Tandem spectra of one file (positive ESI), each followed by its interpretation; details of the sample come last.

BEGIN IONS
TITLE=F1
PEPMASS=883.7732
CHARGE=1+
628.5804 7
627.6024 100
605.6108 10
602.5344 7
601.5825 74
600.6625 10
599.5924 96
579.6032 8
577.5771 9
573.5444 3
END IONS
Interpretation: The ion is C55H104NaO6+. A better scan would help confirm this. Elutes at 1723 s.

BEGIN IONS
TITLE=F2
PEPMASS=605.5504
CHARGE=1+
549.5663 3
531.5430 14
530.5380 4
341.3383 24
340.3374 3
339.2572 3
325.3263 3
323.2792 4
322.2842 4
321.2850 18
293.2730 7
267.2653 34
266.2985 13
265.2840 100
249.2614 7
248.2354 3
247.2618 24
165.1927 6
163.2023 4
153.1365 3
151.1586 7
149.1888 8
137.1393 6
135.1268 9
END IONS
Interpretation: Best ion formula, uncertain: C39H73O4+. A better scan would help confirm this. Elutes at 1724 s.

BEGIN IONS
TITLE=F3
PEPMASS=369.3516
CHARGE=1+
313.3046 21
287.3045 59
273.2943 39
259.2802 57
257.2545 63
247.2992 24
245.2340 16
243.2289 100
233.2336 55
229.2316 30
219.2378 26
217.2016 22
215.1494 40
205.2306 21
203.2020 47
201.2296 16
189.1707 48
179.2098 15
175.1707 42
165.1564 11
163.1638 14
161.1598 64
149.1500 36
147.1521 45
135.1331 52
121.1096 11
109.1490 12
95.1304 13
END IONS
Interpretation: The ion is C27H45+. A better scan would help confirm this. Some main peaks are unassigned, so the spectrum may be mixed. Elutes at 1730 s.

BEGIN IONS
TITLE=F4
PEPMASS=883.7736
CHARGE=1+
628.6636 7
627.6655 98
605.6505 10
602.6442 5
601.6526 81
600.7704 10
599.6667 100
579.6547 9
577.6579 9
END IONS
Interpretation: The ion is C55H104NaO6+. A better scan would help confirm this. Elutes at 1732 s.

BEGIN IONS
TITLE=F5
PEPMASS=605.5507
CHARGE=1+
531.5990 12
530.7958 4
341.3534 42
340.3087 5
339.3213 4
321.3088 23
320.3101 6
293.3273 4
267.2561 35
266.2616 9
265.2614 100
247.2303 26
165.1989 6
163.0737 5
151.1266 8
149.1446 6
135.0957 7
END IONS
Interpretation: The ion is C39H73O4+. A better scan would help confirm this. Elutes at 1732 s.

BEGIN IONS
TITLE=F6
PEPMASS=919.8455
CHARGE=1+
707.8760 5
687.9772 4
660.5932 4
646.5964 7
632.5701 38
631.5688 14 C41H75O4+
620.5717 100
619.5677 47 C40H75O4+
618.5579 7
617.5483 7 C35H73N2O6+
606.5604 10
605.5473 5 C34H73N2O6+
604.5377 29
603.5399 13
592.5413 34
591.5350 15 C38H71O4+
364.6705 4
266.2580 5
265.2525 15 C18H33O+
166.1022 4
149.1318 5
135.1171 6 C10H15+
123.1171 5 C9H15+
121.1018 9 C9H13+
109.1012 21 C8H13+
97.1013 11 C7H13+
95.0855 18 C7H11+
93.1286 4
END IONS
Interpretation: Best ion formula, uncertain: C57H111N2O6+. This ion alone may not settle the call. Elutes at 1734 s.

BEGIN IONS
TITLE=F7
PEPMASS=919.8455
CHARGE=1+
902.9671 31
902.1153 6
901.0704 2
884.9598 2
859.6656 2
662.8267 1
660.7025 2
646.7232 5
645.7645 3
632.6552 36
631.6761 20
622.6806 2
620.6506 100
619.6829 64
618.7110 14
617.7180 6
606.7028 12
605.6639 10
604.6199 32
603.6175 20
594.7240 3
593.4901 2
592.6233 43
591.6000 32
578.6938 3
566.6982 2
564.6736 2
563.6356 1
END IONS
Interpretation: Best ion formula, uncertain: C57H111N2O6+. This ion alone may not settle the call. Elutes at 1734 s.

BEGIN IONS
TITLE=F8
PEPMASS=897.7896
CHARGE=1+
897.7909 100 C56H106NaO6+ precursor
642.5543 1
641.5507 2 C40H74NaO4+
628.5385 3
627.5344 9 C39H72NaO4+
619.5677 2
616.5381 3
615.5348 10
614.5229 4
613.5186 11 C38H70NaO4+
606.5566 3
605.5528 9 C39H73O4+
599.5036 1 C37H68NaO4+
594.5562 3
593.5523 10 C38H73O4+
592.5410 3
591.5377 10 C38H71O4+
587.5032 1
577.5213 1 C37H69O4+
267.2694 1 C18H35O+
265.2538 1 C18H33O+
264.2696 3
123.1172 1 C9H15+
111.1172 1 C8H15+
109.1015 1 C8H13+
97.1013 1 C7H13+
95.0856 2 C7H11+
END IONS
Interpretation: Ion C56H106NaO6+, likely [M+Na]+ of C56H106O6; structure open. Likely class: Glycerolipids. Elutes at 1737 s.

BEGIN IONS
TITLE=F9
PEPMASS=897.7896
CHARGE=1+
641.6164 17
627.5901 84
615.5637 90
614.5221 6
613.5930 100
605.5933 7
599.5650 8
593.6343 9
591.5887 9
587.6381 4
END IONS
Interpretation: Best ion formula, uncertain: C56H106NaO6+. A better scan would help confirm this. Elutes at 1737 s.

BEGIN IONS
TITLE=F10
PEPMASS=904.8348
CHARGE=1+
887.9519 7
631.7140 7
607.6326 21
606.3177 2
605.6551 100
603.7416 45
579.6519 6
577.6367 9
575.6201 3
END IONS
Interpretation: Best ion formula, uncertain: C57H110NO6+. A better scan would help confirm this. Elutes at 1740 s.

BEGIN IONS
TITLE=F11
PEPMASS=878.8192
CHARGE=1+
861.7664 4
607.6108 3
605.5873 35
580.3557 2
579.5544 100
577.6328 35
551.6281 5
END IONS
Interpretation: Best ion formula, uncertain: C55H108NO6+. Elutes at 1740 s.

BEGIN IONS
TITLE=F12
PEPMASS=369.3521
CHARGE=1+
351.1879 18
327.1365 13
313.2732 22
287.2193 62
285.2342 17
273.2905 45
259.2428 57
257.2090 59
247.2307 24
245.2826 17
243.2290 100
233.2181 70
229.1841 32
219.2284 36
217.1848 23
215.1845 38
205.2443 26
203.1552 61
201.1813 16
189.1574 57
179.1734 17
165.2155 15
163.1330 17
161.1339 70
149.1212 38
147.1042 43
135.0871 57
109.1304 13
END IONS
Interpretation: Best ion formula, uncertain: C27H45+. A better scan would help confirm this. Some main peaks are unassigned, so the spectrum may be mixed. Elutes at 1740 s.

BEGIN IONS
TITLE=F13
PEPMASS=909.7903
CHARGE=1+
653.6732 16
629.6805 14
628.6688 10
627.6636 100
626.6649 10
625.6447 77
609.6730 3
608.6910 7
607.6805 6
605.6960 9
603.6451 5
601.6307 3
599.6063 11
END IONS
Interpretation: The ion is C57H106NaO6+. A better scan would help confirm this. Elutes at 1741 s.

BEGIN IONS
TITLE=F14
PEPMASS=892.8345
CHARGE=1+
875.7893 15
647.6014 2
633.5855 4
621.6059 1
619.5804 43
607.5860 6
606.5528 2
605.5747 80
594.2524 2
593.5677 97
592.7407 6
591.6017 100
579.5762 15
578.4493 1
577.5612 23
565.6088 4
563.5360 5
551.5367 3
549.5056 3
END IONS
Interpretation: Best ion formula, uncertain: C56H110NO6+. A better scan would help confirm this. Elutes at 1746 s.

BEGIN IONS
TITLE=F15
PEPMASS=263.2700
146.1544 2
132.1387 100 C7H18NO+
104.9925 4
END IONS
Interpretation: Best ion formula, uncertain: C14H35N2O2+. Elutes at 1747 s.

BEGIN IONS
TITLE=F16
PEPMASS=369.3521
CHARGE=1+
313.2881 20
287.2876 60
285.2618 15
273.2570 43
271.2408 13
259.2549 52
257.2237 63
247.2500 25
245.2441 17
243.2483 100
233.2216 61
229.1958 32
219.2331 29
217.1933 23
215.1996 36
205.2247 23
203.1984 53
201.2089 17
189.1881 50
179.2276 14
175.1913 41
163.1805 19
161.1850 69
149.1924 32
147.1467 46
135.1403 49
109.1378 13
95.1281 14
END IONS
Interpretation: Best ion formula, uncertain: C27H45+. Some main peaks are unassigned, so the spectrum may be mixed. Elutes at 1749 s.

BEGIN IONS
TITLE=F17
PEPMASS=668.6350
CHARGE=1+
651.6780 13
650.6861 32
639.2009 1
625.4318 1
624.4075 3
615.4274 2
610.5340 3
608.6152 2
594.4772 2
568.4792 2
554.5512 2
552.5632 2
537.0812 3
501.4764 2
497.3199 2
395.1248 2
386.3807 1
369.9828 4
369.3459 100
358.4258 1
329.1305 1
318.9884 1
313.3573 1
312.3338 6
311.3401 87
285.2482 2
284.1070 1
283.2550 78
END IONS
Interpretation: The ion is C45H82NO2+. Some main peaks are unassigned, so the spectrum may be mixed. Elutes at 1753 s.

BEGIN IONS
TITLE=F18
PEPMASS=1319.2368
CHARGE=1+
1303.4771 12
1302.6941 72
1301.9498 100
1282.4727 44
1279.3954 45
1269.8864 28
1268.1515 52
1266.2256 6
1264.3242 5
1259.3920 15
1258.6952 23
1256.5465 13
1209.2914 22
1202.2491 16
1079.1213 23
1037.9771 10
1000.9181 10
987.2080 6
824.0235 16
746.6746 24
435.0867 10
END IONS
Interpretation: The ion is C90H160NO4+. This ion alone may not settle the call. Some main peaks are unassigned, so the spectrum may be mixed. Elutes at 1755 s.

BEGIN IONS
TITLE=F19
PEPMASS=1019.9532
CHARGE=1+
1019.9538 100 C72H123O2+ precursor
743.6719 5 C52H87O2+
737.6990 12 C54H89+
731.6727 6 C51H87O2+
697.6685 8 C51H85+
689.6263 10 C48H81O2+
369.3528 34 C27H45+
367.3375 4 C27H43+
363.3270 4 C24H43O2+
287.2747 4 C21H35+
259.2432 5 C19H31+
247.2426 5 C18H31+
243.2114 5 C18H27+
215.1800 5 C16H23+
203.1798 4 C15H23+
189.1644 5 C14H21+
175.1486 9 C13H19+
163.1486 5 C12H19+
161.1329 12 C12H17+
149.1330 10 C11H17+
147.1173 14 C11H15+
135.1173 11 C10H15+
133.1016 4 C10H13+
123.1171 5 C9H15+
121.1015 6 C9H13+
109.1014 10 C8H13+
107.0858 5 C8H11+
95.0855 12 C7H11+
END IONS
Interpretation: Ion C72H123O2+, likely [M+H]+ of C72H122O2; structure open. A better scan would help confirm this. Elutes at 1758 s.
Ranked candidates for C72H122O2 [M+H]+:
CC(C)CCCC(C)C1CCC2C3CC=C4CC(CCCCCCCCC=CCCCCCCCC(=O)OC5CCC6(C)C(=CCC7C6CCC6(C)C(C(C)CCCC(C)C)CCC76)C5)CCC4(C)C3CCC12C 0.25
other 0.75

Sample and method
Sample origin: Homo sapiens
MS platform: LTQ Velos ETD
Material: blood plasma
Clinical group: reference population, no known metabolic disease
Method: LC-MS/MS lipidomics positive mode
Study: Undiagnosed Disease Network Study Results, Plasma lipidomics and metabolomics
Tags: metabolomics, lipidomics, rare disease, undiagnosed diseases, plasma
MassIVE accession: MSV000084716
